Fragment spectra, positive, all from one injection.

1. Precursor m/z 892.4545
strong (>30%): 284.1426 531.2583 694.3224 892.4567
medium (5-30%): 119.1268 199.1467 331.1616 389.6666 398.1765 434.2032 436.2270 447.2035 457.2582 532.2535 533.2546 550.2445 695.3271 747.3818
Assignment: C44H62N9O11+; most likely C44H61N9O11 as [M+H]+. No structure assigned. A better scan would help confirm this. Retention 3.9 min.
Possible structures for C44H61N9O11 [M+H]+ (probability): CC(C)C(N)C(=O)NC(C(=O)NC(Cc1ccc(O)cc1)C(=O)N1CCCC1C(=O)NC(Cc1c[nH]c2ccccc12)C(=O)NC(C(=O)NC(CCC(N)=O)C(=O)O)C(C)O)C(C)C 0.28; CC(C)C(N)C(=O)NC(C(=O)NC(Cc1ccc(O)cc1)C(=O)N1CCCC1C(=O)NC(Cc1c[nH]c2ccccc12)C(=O)NC(C(=O)NC(CCC(=O)O)C(N)=O)C(C)O)C(C)C (in silico) 0.04; none of these 0.68
Fragment ions: 695.3271 = C36H47N4O10+ loss of C8H15N5O; 892.4567 = precursor

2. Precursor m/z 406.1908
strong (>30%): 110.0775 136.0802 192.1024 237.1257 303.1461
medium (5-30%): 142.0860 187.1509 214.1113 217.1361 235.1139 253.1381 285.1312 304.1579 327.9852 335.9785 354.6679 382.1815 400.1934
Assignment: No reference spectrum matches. No formula scored well. Retention 4.0 min.

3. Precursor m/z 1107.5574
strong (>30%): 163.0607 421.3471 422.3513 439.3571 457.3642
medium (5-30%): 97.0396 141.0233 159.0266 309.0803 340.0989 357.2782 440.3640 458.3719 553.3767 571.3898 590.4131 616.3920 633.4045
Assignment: [M+H]+ of C53H86O24; a weak lead is Soyasaponin A2, CC1(C)CC2C3=CCC4C5(C)CCC(OC6OC(C(=O)O)C(O)C(O)C6OC6OC(CO)C(O)C(O)C6O)C(C)(CO)C5CCC4(C)C3(C)CCC2(C)C(OC2OCC(O)C(OC3OC(CO)C(O)C(O)C3O)C2O)C1O or something close to it. Retention 4.2 min.
Possible structures for C53H86O24 [M+H]+ (probability): Soyasaponin A2, CC1(C)CC2C3=CCC4C5(C)CCC(OC6OC(C(=O)O)C(O)C(O)C6OC6OC(CO)C(O)C(O)C6O)C(C)(CO)C5CCC4(C)C3(C)CCC2(C)C(OC2OCC(O)C(OC3OC(CO)C(O)C(O)C3O)C2O)C1O 0.52; CC1(C)CC2C3=CCC4C5(C)CCC(OC6OC(C(=O)O)C(O)C(O)C6OC6OC(CO)C(O)C(O)C6OC6OC(CO)C(O)C(O)C6O)C(C)(CO)C5CCC4(C)C3(C)CCC2(C)C(OC2OCC(O)C(O)C2O)C1O 0.07; CC1(C)CC2C3=CCC4C5(C)CCC(OC6OC(C(=O)O)C(O)C(O)C6OC6OC(CO)C(O)C(O)C6O)C(C)(CO)C5CCC4(C)C3(C)CCC2(C)C(OC2OCC(O)C(O)C2OC2OC(CO)C(O)C(O)C2O)C1O 0.06; none of these 0.35
Fragment ions: 163.0607 = C6H11O5+; 309.0803 = C11H17O10+; 357.2782 = C24H37O2+; 421.3471 = C30H45O+; 439.3571 = C30H47O2+; 440.3640 = C30H48O2+•; 633.4045 = C29H61O14+

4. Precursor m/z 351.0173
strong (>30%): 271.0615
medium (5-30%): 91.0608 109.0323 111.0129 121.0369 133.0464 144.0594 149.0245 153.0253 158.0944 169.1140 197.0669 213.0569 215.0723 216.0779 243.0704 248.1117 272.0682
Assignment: Best ion formula, uncertain: C15H11O8S+. A better scan would help confirm this. Retention 4.3 min.

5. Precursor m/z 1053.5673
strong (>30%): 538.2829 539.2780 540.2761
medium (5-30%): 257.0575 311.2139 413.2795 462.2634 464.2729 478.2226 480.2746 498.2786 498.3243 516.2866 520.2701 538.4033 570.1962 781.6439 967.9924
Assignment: Best ion formula, uncertain: C52H90N2NaO14S2+. Retention 4.8 min.

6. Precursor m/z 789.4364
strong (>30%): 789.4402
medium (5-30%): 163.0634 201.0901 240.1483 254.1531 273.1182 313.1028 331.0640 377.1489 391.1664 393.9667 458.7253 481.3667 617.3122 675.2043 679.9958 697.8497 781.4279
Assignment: Best ion formula, uncertain: C41H66NaO13+. Retention 5.7 min.

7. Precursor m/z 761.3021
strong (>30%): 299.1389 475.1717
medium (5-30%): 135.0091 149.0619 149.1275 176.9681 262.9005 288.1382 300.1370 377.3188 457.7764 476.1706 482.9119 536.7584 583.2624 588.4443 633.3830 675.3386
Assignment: Best ion formula, uncertain: C39H45N4O12+. Likely class: Tetrapyrroles and derivatives. Retention 5.9 min.
Possible structures for C39H44N4O12 [M+H]+ (probability): Bilirubin glucuronide, C=CC1=C(C)C(=Cc2[nH]c(Cc3[nH]c(C=C4NC(=O)C(C)=C4C=C)c(C)c3CCC(=O)O)c(CCC(=O)OC3OC(C(=O)O)C(O)C(O)C3O)c2C)NC1=O 0.15; mono(glucosyluronic acid)bilirubin, C=CC1=C(C)C(=Cc2[nH]c(Cc3[nH]c(C=C4NC(=O)C(C)=C4C=C)c(C)c3CCC(=O)OC3OC(C(=O)O)C(O)C(O)C3O)c(CCC(=O)O)c2C)NC1=O 0.11; C=CC1=C(C)C(=Cc2[nH]c(Cc3[nH]c(C=C4NC(=O)C(C)=C4C=C)c(C)c3CCC(=O)O)c(CCC(=O)OC3C(O)OC(C(=O)O)C(O)C3O)c2C)NC1=O 0.06; C=CC1=C(C)C(=Cc2[nH]c(Cc3[nH]c(C=C4NC(=O)C(C)=C4C=C)c(C)c3CCC(=O)OC3C(O)C(O)OC(C(=O)O)C3O)c(CCC(=O)O)c2C)NC1=O 0.05; none of these 0.63
Fragment ions: 149.1275 = C6H17N2O2+; 288.1382 = C20H18NO+; 299.1389 = C17H19N2O3+; 475.1717 = C23H27N2O9+; 476.1706 = C27H26NO7+

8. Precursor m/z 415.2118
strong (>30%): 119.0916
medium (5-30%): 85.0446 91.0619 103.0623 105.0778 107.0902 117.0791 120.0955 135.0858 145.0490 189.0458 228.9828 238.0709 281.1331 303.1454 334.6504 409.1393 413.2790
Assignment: Best ion formula, uncertain: C24H31O6+. A better scan would help confirm this. Retention 6.1 min.

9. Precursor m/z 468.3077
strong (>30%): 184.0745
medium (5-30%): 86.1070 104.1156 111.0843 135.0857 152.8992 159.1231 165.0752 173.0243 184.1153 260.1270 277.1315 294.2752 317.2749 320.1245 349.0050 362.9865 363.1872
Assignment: Best ion formula, uncertain: C22H47NO7P+. Retention 6.2 min.

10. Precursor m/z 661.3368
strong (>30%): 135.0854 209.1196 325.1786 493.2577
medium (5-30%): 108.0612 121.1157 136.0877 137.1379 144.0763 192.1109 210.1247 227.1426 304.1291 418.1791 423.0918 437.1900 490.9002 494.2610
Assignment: Best ion formula, uncertain: C39H49O9+. A better scan would help confirm this. Retention 6.2 min.

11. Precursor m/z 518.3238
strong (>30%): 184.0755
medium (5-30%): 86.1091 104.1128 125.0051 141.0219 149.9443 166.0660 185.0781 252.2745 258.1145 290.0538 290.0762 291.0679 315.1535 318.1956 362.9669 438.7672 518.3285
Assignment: Likely the lipid LPC 18:3 (C26H48NO7P, [M+H]+). Retention 6.3 min.
Fragment ions: 166.0660 = C12H8N+; 184.0755 = C12H10NO+; 290.0538 = C11H15O7P+•; 518.3285 = precursor

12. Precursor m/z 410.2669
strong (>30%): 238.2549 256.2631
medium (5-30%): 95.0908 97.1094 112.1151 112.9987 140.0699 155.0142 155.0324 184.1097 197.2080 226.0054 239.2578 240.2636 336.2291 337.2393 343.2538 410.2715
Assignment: Best ion formula, uncertain: C19H41NO6P+. Retention 6.3 min.

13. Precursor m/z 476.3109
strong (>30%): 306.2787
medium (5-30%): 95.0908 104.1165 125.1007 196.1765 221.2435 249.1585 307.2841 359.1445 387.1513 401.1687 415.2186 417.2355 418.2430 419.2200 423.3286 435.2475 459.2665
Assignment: C26H42N3O5+; most likely C26H41N3O5 as [M+H]+. No structure assigned. Retention 6.4 min.
Possible structures for C26H41N3O5 [M+H]+ (probability): CC(C)CC(C=O)NC(=O)C(CC(C)C)NC(=O)C(CC(C)C)NC(=O)OCc1ccccc1 0.47; CCCCC(C=O)NC(=O)C(CC(C)C)NC(=O)C(CC(C)C)NC(=O)OCc1ccccc1 0.07; none of these 0.46
Fragment ions: 249.1585 = C14H21N2O2+; 306.2787 = C20H36NO+ loss of C6H6N2O4

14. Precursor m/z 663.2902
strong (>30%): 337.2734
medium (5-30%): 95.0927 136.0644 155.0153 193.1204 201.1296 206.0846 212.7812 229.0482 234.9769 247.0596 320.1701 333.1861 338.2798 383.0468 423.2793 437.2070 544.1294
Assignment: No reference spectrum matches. No formula scored well. Retention 6.4 min.

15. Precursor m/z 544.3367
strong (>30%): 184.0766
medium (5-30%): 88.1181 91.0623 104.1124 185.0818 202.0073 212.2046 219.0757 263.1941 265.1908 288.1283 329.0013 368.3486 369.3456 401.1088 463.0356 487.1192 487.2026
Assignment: C28H51NO7P+; most likely C28H50NO7P as [M+H]+. No structure assigned. A better scan would help confirm this. Retention 6.5 min.
Fragment ions: 184.0766 = C12H10NO+

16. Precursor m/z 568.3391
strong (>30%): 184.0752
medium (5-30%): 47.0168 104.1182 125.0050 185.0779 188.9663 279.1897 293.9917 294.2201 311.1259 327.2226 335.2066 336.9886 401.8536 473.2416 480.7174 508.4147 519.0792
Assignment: Tentatively the lipid LPC 22:6 (C30H50NO7P, [M+H]+). Retention 6.6 min.
Fragment ions: 184.0752 = C12H10NO+

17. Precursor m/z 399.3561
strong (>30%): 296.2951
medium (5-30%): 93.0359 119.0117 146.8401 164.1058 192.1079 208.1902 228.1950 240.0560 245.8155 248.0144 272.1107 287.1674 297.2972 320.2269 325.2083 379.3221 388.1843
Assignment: Best ion formula, uncertain: C23H47N2O3+. Retention 6.7 min.
Possible structures for C23H46N2O3 [M+H]+ (probability): pendecamaine, CCCCCCCCCCCCCCCC(=O)NCCC[N+](C)(C)CC(=O)[O-] 0.47; none of these 0.53
Fragment ions: 228.1950 = C13H26NO2+ loss of C10H21NO; 296.2951 = C19H38NO+ loss of C4H9NO2

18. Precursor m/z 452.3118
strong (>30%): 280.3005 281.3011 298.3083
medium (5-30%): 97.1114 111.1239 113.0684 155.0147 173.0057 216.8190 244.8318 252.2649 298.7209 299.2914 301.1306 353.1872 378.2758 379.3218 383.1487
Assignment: Best ion formula, uncertain: C22H47NO6P+. Retention 7.3 min.

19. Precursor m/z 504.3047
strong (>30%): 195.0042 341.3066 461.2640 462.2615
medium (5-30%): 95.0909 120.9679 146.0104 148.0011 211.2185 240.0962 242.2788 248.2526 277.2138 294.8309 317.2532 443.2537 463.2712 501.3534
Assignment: Likely the lipid LPE 18:0 (C23H48NO7P, [M+Na]+). Retention 7.4 min.
Fragment ions: 120.9679 = C2H2O4P+; 277.2138 = C16H30NaO2+; 341.3066 = C21H41O3+ loss of C2H7NNaO4P; 443.2537 = C21H41NaO6P+ loss of C2H7NO; 461.2640 = C21H43NaO7P+ loss of C2H5N; 462.2615 = C20H42NNaO7P+ loss of C3H6

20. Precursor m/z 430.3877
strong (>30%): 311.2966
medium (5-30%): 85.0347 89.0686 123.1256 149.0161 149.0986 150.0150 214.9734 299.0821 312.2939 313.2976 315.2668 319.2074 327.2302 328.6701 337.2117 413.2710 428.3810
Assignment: Best ion formula, uncertain: C25H52NO4+. A better scan would help confirm this. Retention 8.0 min.

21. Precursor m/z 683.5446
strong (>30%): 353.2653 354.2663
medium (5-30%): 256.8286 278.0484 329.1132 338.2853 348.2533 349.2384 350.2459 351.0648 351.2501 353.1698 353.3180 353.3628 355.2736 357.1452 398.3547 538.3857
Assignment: The ion is C38H76NaO8+. A better scan would help confirm this. Retention 8.5 min.
Fragment ions: 349.2384 = C21H33O4+; 351.2501 = C19H36NaO4+; 353.2653 = C19H38NaO4+

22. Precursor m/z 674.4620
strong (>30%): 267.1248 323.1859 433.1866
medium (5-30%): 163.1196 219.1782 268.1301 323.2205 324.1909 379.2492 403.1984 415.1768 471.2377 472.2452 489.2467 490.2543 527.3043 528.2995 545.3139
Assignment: Best ion formula, uncertain: C39H64NO8+. Retention 8.6 min.
Fragment ions: 267.1248 = C17H17NO2+•; 323.1859 = C18H27O5+; 323.2205 = C19H31O4+; 379.2492 = C22H35O5+; 433.1866 = C23H29O8+; 472.2452 = C27H36O7+•; 489.2467 = C27H37O8+ loss of C12H27N; 545.3139 = C31H45O8+ loss of C8H19N

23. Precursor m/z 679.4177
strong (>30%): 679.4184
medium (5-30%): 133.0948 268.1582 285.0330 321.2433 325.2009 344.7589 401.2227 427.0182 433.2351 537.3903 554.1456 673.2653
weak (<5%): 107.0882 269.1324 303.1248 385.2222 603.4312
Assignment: The ion is C39H60NaO8+. Another ion of the same compound would help confirm this. Retention 8.6 min.

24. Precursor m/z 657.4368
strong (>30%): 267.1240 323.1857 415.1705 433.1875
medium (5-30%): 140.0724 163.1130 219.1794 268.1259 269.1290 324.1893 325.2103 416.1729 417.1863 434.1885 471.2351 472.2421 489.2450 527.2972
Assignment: Tentatively CC(C)(C)c1cc(CCC(=O)OCC(CO)(CO)COC(=O)CCc2cc(C(C)(C)C)c(O)c(C(C)(C)C)c2)cc(C(C)(C)C)c1O (C39H60O8, [M+H]+). Likely class: Benzene and substituted derivatives. Retention 8.6 min.
Possible structures for C39H60O8 [M+H]+ (probability): CC(C)(C)c1cc(CCC(=O)OCC(CO)(CO)COC(=O)CCc2cc(C(C)(C)C)c(O)c(C(C)(C)C)c2)cc(C(C)(C)C)c1O 0.60; CC(C)(C)c1cc(CCC(=O)OCC(C)(COC(=O)CCc2cc(C(C)(C)C)c(O)c(C(C)(C)C)c2)C(O)O)cc(C(C)(C)C)c1O 0.07; none of these 0.33
Fragment ions: 267.1240 = C14H19O5+; 323.1857 = C18H27O5+; 433.1875 = C23H29O8+; 471.2351 = C27H35O7+ loss of C12H26O; 527.2972 = C31H43O7+ loss of C8H18O

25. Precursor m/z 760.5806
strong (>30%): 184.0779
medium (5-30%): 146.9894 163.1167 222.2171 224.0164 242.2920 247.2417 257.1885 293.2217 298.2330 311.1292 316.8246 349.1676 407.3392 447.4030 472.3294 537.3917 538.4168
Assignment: The ion is C42H83NO8P+. A better scan would help confirm this. Some main peaks are unassigned, so the spectrum may be mixed. Retention 9.0 min.

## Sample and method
Source: Mus musculus
Instrument: maXis
Extract: ethanol-water (9:1)
Genotype: germ free
Method: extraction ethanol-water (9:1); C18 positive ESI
Sex: female
Health: healthy
Study: 3D Germ Free and Specific Pathogen Free Mice
